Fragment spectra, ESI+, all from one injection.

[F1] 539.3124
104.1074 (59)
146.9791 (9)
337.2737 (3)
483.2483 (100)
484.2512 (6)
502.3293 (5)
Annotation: Losses from the precursor: C4H8 to 483.2483. Small ions: 104.1074 C5H14NO+. Commonly read as 104.1074 (choline), though other structures fit. RT 6.5 min.

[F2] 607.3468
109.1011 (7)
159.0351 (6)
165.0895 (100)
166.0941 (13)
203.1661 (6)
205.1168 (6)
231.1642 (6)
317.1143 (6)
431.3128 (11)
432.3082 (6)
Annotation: Small ions: 109.1011 C8H13+. RT 6.2 min.

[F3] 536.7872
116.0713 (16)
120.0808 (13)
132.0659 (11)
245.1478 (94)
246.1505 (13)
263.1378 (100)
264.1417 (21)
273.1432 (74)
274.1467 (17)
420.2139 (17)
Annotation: Small ions: 132.0659 C5H10NO3+, 120.0808 C8H10N+, 116.0713 C5H10NO2+. RT 3.7 min.

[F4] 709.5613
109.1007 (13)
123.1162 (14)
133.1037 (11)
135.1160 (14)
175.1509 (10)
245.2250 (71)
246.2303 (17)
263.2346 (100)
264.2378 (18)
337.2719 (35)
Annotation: Ion formula C42H77O8+; adduct and structure open. RT 7.8 min.
Assigned peaks: 337.2719: C21H37O3+; 245.2250: C18H29+; 135.1160: C10H15+; 123.1162: C9H15+; 109.1007: C8H13+

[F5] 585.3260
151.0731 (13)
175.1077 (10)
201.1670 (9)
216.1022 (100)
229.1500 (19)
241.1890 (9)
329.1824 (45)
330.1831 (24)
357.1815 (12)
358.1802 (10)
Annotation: Unassigned. RT 5.2 min.

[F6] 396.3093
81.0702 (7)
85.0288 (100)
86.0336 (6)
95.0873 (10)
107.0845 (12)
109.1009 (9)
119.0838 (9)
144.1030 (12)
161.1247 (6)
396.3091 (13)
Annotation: Ion formula C23H42NO4+; adduct and structure open. A better scan would help confirm this. RT 7.0 min.
Assigned peaks: 396.3091: precursor; 109.1009: C8H13+; 107.0845: C8H11+; 85.0288: C4H5O2+; 81.0702: C6H9+

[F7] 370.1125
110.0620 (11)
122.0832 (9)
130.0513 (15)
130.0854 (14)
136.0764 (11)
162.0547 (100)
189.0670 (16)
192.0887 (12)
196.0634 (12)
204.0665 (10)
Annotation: Small ions: 136.0764 C8H10NO+. RT 2.8 min.

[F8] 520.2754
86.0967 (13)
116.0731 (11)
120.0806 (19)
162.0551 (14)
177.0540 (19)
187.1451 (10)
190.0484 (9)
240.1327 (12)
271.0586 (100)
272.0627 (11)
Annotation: Small ions: 120.0806 C8H10N+, 86.0967 C5H12N+. Commonly read as 120.0806 (phenylalanine immonium), though other structures fit. RT 4.1 min.

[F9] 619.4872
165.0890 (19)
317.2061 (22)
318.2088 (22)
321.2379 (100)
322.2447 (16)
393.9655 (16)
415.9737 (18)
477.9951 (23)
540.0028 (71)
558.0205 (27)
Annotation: Tentative composition C36H68NaO6+. A better scan would help confirm this. Some main peaks are unassigned, so the spectrum may be mixed. RT 6.9 min.

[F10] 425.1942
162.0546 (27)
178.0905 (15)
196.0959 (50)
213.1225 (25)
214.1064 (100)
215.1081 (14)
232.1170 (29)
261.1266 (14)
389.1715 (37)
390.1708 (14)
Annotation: Unknown. RT 2.7 min.

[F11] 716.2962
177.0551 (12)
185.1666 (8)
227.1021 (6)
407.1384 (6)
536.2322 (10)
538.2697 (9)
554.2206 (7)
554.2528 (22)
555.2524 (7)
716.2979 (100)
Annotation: Losses from the precursor: C6H12O6 to 536.2322. RT 4.3 min.

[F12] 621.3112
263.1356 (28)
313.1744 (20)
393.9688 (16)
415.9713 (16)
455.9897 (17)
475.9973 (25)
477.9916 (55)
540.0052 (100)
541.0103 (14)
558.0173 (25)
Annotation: No confident match or formula. RT 3.9 min.

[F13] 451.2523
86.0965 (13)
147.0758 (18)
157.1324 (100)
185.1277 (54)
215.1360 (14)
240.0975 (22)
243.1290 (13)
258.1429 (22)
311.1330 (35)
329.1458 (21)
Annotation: Small ions: 147.0758 C5H11N2O3+, 86.0965 C5H12N+. RT 3.2 min.

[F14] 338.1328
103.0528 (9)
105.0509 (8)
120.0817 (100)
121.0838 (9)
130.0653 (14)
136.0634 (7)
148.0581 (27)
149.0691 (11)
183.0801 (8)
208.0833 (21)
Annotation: Tentative composition C15H20N3O6+. A better scan would help confirm this. RT 2.5 min.

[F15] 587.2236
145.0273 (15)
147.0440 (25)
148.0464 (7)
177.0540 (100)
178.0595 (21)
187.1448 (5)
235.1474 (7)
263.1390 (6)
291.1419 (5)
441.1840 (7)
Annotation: Ion C29H35N2O11+, likely [M+H]+ of C29H34N2O11; structure open. RT 3.8 min.
Assigned peaks: 441.1840: C20H29N2O9+; 291.1419: C13H23O7+; 263.1390: C14H19N2O3+; 235.1474: C18H19+; 187.1448: C9H19N2O2+; 177.0540: C10H9O3+; 147.0440: C9H7O2+; 145.0273: C9H5O2+

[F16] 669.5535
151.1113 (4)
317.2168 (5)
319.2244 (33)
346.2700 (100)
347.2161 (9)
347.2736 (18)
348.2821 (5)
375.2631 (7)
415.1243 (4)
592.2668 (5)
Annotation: Tentative composition C40H74N2NaO4+. RT 7.4 min.
Assigned peaks: 346.2700: C20H37NNaO2+; 151.1113: C10H15O+

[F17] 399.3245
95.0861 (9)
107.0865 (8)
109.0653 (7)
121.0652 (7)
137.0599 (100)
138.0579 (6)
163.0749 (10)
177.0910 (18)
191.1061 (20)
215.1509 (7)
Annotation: Tentative composition C27H43O2+. RT 7.1 min.
Structure candidates for C27H42O2 [M+H]+, most likely first: CC(=CCCC1(C)CCc2cc(O)cc(C)c2O1)CCC=C(C)CCCC(C)C, p=0.09; CC(C)CCCC(C)C1CCC2C3CCC45OC4C(=O)C=CC5(C)C3CCC12C, p=0.05; CC(C)CCCC(C)C1CCC2C3CC=C4CC(=O)C(=O)CC4(C)C3CCC12C, p=0.04; not listed, p=0.82
Assigned peaks: 191.1061: C12H15O2+; 177.0910: C11H13O2+; 163.0749: C10H11O2+; 137.0599: C8H9O2+; 121.0652: C8H9O+; 109.0653: C7H9O+; 95.0861: C7H11+

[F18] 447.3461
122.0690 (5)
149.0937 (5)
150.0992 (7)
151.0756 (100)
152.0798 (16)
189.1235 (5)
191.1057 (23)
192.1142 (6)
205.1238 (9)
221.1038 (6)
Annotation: Ion formula C28H47O4+; adduct and structure open. A better scan would help confirm this. RT 7.2 min.
Structure candidates for C28H46O4 [M+H]+, most likely first: 13'-Carboxy-gamma-tocopherol, Cc1c(O)cc2c(c1C)OC(C)(CCCC(C)CCCC(C)CCCC(C)C(=O)O)CC2, p=0.11; not listed, p=0.89
Assigned peaks: 191.1057: C12H15O2+; 151.0756: C9H11O2+

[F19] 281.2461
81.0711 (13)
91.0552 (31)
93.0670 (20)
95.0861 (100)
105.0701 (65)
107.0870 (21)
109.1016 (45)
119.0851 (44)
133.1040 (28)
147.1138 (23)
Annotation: Ion formula C18H33O2+; adduct and structure open. A better scan would help confirm this. RT 8.3 min.
Assigned peaks: 119.0851: C9H11+; 109.1016: C8H13+; 105.0701: C8H9+; 95.0861: C7H11+

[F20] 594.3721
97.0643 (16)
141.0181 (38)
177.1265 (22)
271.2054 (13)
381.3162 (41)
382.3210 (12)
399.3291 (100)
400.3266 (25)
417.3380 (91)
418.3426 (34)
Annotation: Tentative composition C33H53O9+. What was isolated is the M+1 isotope of that ion. RT 5.8 min.

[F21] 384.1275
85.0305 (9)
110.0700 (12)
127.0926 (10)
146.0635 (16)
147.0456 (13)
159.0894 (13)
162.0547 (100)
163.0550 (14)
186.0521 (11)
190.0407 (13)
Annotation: Tentative composition C17H22NO9+. A better scan would help confirm this. RT 3.2 min.
Assigned peaks: 186.0521: C8H10O5+•; 162.0547: C9H8NO2+

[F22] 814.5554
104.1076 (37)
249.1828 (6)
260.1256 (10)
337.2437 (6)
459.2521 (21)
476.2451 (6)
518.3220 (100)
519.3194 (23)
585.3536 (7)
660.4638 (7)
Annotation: Tentative composition C44H81NO10P+. A better scan would help confirm this. RT 6.8 min.
Structure candidates, most likely first: p-isopgf2-pc, CCCCCCCCCCCCCCCC(=O)OCC(COP(=O)([O-])OCC[N+](C)(C)C)OC(=O)CCCC=CCC1C(O)CC(O)C1C=CC(O)CCCCC as [M+H-H2O]+, p=0.04; CCCCCCCCCCCCCCC=COCC(COP(=O)([O-])OCC[N+](C)(C)C)OC(=O)CCCC=CCC1C(O)CC(=O)C1C=CC(O)CCCCC as [M+H]+, p=0.03; not listed, p=0.93
Assigned peaks: 585.3536: C31H54O8P+; 519.3194: C29H45NO7+•; 518.3220: C26H49NO7P+; 459.2521: C23H40O7P+; 260.1256: C8H23NO6P+; 104.1076: C5H14NO+

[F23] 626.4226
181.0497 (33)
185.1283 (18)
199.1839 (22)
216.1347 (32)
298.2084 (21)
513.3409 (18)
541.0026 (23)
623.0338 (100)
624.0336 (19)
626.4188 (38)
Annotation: Unknown. RT 4.5 min.

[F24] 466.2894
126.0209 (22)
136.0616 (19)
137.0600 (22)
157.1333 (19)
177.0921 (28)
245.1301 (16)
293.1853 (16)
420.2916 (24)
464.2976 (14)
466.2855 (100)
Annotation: No annotation. RT 4.6 min.

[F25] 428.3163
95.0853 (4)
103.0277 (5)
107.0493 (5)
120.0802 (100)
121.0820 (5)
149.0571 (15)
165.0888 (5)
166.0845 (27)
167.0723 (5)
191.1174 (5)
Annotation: Ion C27H42NO3+, likely [M+H]+ of C27H41NO3; structure open. A better scan would help confirm this. RT 8.2 min.
Assigned peaks: 120.0802: C8H10N+; 107.0493: C7H7O+; 95.0853: C7H11+

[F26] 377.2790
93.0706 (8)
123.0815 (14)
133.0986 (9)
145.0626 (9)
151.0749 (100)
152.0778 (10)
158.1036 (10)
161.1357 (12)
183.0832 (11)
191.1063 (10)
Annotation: Ion C22H37N2O3+, likely [M+H]+ of C22H36N2O3; structure open. RT 5.7 min.
Assigned peaks: 191.1063: C12H15O2+; 151.0749: C9H11O2+; 93.0706: C7H9+

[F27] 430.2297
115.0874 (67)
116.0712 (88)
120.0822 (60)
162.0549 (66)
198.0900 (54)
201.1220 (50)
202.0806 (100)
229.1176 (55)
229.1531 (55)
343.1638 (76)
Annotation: Small ions: 116.0712 C5H10NO2+, 115.0874 C5H11N2O+. RT 2.8 min.

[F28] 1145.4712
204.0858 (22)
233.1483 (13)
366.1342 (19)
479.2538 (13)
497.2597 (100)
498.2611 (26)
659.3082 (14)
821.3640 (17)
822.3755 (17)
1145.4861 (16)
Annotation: Losses from the precursor: C12H20O10 to 821.3640. RT 2.9 min.

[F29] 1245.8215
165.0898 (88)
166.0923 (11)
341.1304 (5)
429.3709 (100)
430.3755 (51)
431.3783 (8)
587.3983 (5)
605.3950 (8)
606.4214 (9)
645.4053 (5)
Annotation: Tentative composition C70H117O18+. RT 7.5 min.
Assigned peaks: 429.3709: C29H49O2+; 341.1304: C27H17+; 165.0898: C10H13O2+

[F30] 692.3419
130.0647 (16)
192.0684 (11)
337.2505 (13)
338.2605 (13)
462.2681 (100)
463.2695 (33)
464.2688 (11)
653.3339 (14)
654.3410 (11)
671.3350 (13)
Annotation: Tentative composition C36H54NO10S+. A better scan would help confirm this. RT 5.2 min.
Assigned peaks: 653.3339: C34H53O10S+; 464.2688: C22H42NO7S+; 338.2605: C24H34O+•; 337.2505: C24H33O+; 192.0684: C7H14NO3S+; 130.0647: C9H8N+

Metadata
Sample origin: Mus musculus
Mass spectrometer: maXis
Preparation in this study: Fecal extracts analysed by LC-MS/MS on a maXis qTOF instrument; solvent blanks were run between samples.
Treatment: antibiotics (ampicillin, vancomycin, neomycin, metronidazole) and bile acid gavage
Method: maXis qTOF, LC-MS/MS
Material: feces
Project: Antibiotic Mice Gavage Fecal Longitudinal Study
